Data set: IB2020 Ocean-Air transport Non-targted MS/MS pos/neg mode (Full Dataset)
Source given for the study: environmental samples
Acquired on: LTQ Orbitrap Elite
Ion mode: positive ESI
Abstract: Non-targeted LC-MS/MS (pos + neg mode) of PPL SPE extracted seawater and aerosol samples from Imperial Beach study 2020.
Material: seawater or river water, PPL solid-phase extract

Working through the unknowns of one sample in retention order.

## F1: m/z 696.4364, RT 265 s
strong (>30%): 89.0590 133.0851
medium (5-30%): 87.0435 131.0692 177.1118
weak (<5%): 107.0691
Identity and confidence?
Likely HO-PEG15-OH, OCCOCCOCCOCCOCCOCCOCCOCCOCCOCCOCCOCCOCCOCCOCCO (C30H62O16, [M+NH4]+). Class: Organooxygen compounds.
Candidates for C30H62O16 [M+NH4]+, with the chance of each: HO-PEG15-OH, OCCOCCOCCOCCOCCOCCOCCOCCOCCOCCOCCOCCOCCOCCOCCO, p=89%; other, p=11%
Peak assignments: 87.0435: C4H7O2+; 89.0590: C4H9O2+ from *CCOCCO; 107.0691: C4H11O3+ from *OCCOCCO; 131.0692: C6H11O3+; 133.0851: C6H13O3+ from *CCOCCOCCO; 177.1118: C8H17O4+ from *CCOCCOCCOCCO

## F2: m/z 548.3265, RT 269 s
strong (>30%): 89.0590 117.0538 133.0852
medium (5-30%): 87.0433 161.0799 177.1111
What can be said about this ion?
Likely COC(=O)COCCOCCOCCOCCOCCOCCOCCOCCOCCOCCO (C23H46O13, [M+NH4]+). Class: Carboxylic acids and derivatives.
Candidates for C23H46O13 [M+NH4]+, with the chance of each: COC(=O)COCCOCCOCCOCCOCCOCCOCCOCCOCCOCCO, p=73%; O=C(O)CCOCCOCCOCCOCCOCCOCCOCCOCCOCCOCCO, p=4%; other, p=23%
Peak assignments: 87.0433: C4H7O2+; 89.0590: C4H9O2+ from *CCOCCO; 117.0538: C5H9O3+; 133.0852: C6H13O3+ from *CCOCCOCCO; 161.0799: C7H13O4+; 177.1111: C8H17O4+ from *CCOCCOCCOCCO

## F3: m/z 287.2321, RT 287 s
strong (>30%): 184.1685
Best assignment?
Ion formula probably C15H31N2O3+. Class: Carboxylic acids and derivatives.
Candidates for C15H30N2O3 [M+H]+, with the chance of each: carboxymethyl-dimethyl-[3-(octanoylamino)propyl]azanium, CCCCCCCC(=O)NCCC[N+](C)(C)CC(=O)[O-], p=49%; other, p=51%
Peak assignments: 184.1685: C11H22NO+

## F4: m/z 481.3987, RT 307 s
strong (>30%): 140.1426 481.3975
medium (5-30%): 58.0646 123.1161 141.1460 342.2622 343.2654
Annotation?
Ion C28H53N2O4+, likely [M+H]+ of C28H52N2O4; structure open. Class: Fatty Acyls.
Candidates for C28H52N2O4 [M+H]+, with the chance of each: Bis(2,2,6,6-tetramethyl-4-piperidyl)sebacate, CC1(C)CC(OC(=O)CCCCCCCCC(=O)OC2CC(C)(C)NC(C)(C)C2)CC(C)(C)N1, p=30%; CCCCCCCC(C(=O)OC1CC(C)(C)NC(C)(C)C1)C(=O)OC1CC(C)(C)NC(C)(C)C1, p=4%; other, p=66%
Peak assignments: 58.0646: C3H8N+; 123.1161: C9H15+; 140.1426: C9H18N+; 342.2622: C19H36NO4+; 481.3975: precursor

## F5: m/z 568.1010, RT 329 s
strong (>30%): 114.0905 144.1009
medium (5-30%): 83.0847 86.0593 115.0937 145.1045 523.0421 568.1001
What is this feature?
Fragments with one fitting formula: 144.1009 C7H14NO2+, 114.0905 C6H12NO+, 86.0593 C4H8NO+, 83.0847 C6H11+. No formula scored well. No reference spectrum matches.

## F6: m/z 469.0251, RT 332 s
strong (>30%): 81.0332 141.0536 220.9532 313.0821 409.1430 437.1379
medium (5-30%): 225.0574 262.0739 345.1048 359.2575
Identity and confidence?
Fragments with one fitting formula: 141.0536 C7H9O3+, 81.0332 C5H5O+. No formula scored well. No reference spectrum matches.

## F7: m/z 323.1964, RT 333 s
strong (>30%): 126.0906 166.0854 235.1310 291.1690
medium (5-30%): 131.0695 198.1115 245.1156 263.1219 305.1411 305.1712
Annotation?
Ion formula probably C17H27N2O4+.
Peak assignments: 126.0906: C7H12NO+; 131.0695: C6H11O3+; 166.0854: C9H12NO2+; 198.1115: C10H16NO3+; 235.1310: C14H19O3+; 245.1156: C15H17O3+; 291.1690: C16H23N2O3+

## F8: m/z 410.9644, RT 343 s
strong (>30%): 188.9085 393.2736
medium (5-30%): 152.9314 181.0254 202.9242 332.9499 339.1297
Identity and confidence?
Reads as inorganic or metal-containing ion.

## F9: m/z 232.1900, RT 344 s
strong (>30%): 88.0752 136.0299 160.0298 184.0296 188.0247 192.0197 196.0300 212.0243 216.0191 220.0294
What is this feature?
Ion C12H26NO3+, likely [M+H]+ of C12H25NO3; structure open.

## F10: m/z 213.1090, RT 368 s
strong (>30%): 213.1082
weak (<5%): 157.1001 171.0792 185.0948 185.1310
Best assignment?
Ion formula C9H18NaO4+; adduct and structure open. Another ion of the same compound would help confirm this.

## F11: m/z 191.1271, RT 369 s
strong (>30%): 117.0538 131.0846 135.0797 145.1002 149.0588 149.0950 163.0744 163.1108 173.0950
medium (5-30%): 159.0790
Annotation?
Ion formula C9H19O4+; adduct and structure open. This scan alone may not settle the call.

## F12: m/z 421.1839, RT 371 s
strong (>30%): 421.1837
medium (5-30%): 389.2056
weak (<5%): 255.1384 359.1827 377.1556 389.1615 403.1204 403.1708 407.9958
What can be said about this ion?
Ion formula C22H29O8+; adduct and structure open. This scan alone may not settle the call.

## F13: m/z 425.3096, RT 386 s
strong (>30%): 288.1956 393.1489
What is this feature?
Ion formula C21H45O8+; adduct and structure open. This scan alone may not settle the call.

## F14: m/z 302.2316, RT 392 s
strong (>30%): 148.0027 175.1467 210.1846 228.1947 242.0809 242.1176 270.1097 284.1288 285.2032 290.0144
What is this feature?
Ion formula probably C16H32NO4+.

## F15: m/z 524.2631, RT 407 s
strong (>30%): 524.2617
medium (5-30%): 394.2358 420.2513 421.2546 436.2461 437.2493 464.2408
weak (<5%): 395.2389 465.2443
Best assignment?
Ion formula probably C30H38NO7+.
Peak assignments: 394.2358: C25H32NO3+; 420.2513: C27H34NO3+; 436.2461: C27H34NO4+; 464.2408: C28H34NO5+; 524.2617: precursor

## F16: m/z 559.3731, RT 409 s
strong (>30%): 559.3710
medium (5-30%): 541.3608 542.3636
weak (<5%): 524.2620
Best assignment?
Ion formula probably C32H51N2O6+.
Candidates for C32H50N2O6 [M+H]+, with the chance of each: CC1CC(C)CC(C)C(O)C(C#N)=CC=CCC(C2CCCC2C(=O)N2CCOCC2)OC(=O)CC(O)C(C)C1, p=12%; CC1(C)CC(C(CC(=O)O)NC(=O)CON=C2C=C3CCC4C(CCC5(C)C4CCC5(C)O)C3(C)CC2)CCO1, p=4%; other, p=84%
Peak assignments: 541.3608: C32H49N2O5+; 559.3710: precursor

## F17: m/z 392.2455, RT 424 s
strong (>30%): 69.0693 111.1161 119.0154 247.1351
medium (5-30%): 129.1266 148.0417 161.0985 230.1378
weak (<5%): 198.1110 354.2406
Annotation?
Ion formula probably C19H38NO5S+.
Peak assignments: 69.0693: C5H9+; 111.1161: C8H15+; 119.0154: C4H7O2S+; 129.1266: C8H17O+; 148.0417: C5H10NO2S+; 161.0985: C8H17OS+; 198.1110: C10H16NO3+; 230.1378: C11H20NO4+; 247.1351: C12H23O3S+

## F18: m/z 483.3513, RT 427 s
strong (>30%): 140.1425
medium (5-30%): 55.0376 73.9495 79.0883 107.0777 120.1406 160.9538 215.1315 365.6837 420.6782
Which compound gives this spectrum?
Ion formula C24H51O9+; adduct and structure open. This scan alone may not settle the call.

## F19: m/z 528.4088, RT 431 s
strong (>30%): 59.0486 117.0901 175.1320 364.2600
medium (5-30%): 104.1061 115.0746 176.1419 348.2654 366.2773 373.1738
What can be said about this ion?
Ion formula probably C26H58NO9+.
Candidates for C26H54O9 [M+NH4]+, with the chance of each: CCOC(C)COC(C)COC(C)COC(C)COC(C)COC(C)COC(C)COC(C)CO, p=13%; other, p=87%
Peak assignments: 59.0486: C3H7O+; 104.1061: C5H14NO+; 115.0746: C6H11O2+; 117.0901: C6H13O2+; 175.1320: C9H19O3+; 176.1419: C12H18N+

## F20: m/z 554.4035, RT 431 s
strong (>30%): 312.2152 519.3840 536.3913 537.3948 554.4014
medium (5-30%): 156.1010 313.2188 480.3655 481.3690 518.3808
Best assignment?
Ion C31H56NO7+, likely [M+H]+ of C31H55NO7; structure open.
Peak assignments: 156.1010: C8H14NO2+; 312.2152: C17H30NO4+; 480.3655: C28H50NO5+; 518.3808: C31H52NO5+; 536.3913: C31H54NO6+; 554.4014: precursor

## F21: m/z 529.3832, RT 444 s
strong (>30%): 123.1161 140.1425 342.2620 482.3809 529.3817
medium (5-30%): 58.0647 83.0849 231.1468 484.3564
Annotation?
Ion formula probably C28H53N2O7+.
Peak assignments: 58.0647: C3H8N+; 83.0849: C6H11+; 123.1161: C9H15+; 140.1425: C9H18N+; 231.1468: C14H19N2O+; 342.2620: C19H36NO4+; 529.3817: precursor

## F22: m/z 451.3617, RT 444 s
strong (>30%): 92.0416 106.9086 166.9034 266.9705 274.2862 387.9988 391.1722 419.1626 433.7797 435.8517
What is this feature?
Ion formula C24H51O7+; adduct and structure open. This scan alone may not settle the call.

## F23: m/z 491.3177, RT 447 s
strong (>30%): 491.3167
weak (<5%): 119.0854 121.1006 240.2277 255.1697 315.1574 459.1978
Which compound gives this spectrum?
Ion formula C23H48NaO9+; adduct and structure open. Another ion of the same compound would help confirm this.

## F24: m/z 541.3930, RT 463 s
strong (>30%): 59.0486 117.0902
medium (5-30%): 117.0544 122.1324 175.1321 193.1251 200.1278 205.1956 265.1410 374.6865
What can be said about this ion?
Likely PPG (9), CC(O)COC(C)COC(C)COC(C)COC(C)COC(C)COC(C)COC(C)COC(C)CO (C27H56O10, [M+H]+). Class: Organooxygen compounds.
Candidates for C27H56O10 [M+H]+, with the chance of each: PPG (9), CC(O)COC(C)COC(C)COC(C)COC(C)COC(C)COC(C)COC(C)COC(C)CO, p=78%; other, p=22%
Peak assignments: 59.0486: C3H7O+; 117.0544: C5H9O3+; 117.0902: C6H13O2+; 175.1321: C9H19O3+; 265.1410: C15H21O4+

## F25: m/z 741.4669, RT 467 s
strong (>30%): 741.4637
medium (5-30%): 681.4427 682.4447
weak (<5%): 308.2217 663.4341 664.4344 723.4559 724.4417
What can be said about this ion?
Ion formula probably C45H66NaO7+. This scan alone may not settle the call.
Peak assignments: 663.4341: C43H60NaO4+; 681.4427: C43H62NaO5+; 723.4559: C45H64NaO6+; 741.4637: precursor

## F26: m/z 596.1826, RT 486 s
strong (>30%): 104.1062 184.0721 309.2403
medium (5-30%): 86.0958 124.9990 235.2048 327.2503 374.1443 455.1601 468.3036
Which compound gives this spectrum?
Fragments with one fitting formula: 104.1062 C5H14NO+, 86.0958 C5H12N+. No formula scored well. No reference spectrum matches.

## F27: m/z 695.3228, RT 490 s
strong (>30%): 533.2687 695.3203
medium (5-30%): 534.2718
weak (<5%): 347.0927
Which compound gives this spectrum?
Ion formula probably C33H52NaO14+.
Peak assignments: 347.0927: C12H20NaO10+; 533.2687: C27H42NaO9+; 695.3203: precursor

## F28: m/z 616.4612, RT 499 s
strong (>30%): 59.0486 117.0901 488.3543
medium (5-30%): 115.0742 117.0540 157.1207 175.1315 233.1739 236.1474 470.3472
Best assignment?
Likely PPG (10), CC(O)COC(C)COC(C)COC(C)COC(C)COC(C)COC(C)COC(C)COC(C)COC(C)CO (C30H62O11, [M+NH4]+).
Candidates for C30H62O11 [M+NH4]+, with the chance of each: PPG (10), CC(O)COC(C)COC(C)COC(C)COC(C)COC(C)COC(C)COC(C)COC(C)COC(C)CO, p=87%; CC(O)COC(C)COC(C)COC(C)COC(C)COCC(C)OCC(C)OCC(C)OCC(C)OCC(C)O, p=4%; other, p=9%
Peak assignments: 59.0486: C3H7O+; 115.0742: C6H11O2+; 117.0540: C5H9O3+; 117.0901: C6H13O2+; 157.1207: C9H17O2+; 175.1315: C9H19O3+; 233.1739: C12H25O4+; 236.1474: C10H22NO5+

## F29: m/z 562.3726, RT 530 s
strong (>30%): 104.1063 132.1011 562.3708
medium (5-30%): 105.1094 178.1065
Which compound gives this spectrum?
Likely LDGCC 22:6, CCC=CCC=CCC=CCC=CCC=CCC=CCCC(=O)OCC(O)COC(OCC[N+](C)(C)C)C(=O)[O-] or a close isomer (C32H51NO7, [M+H]+).
Candidates for C32H51NO7 [M+H]+, with the chance of each: LDGCC 22:6, CCC=CCC=CCC=CCC=CCC=CCC=CCCC(=O)OCC(O)COC(OCC[N+](C)(C)C)C(=O)[O-], p=80%; other, p=20%
Peak assignments: 104.1063: C5H14NO+; 132.1011: C6H14NO2+; 178.1065: C7H16NO4+; 562.3708: precursor

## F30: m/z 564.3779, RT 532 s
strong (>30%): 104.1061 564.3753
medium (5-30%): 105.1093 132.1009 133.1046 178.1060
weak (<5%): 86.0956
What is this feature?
Fragments with one fitting formula: 132.1009 C6H14NO2+, 104.1061 C5H14NO+. No formula scored well. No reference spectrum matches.
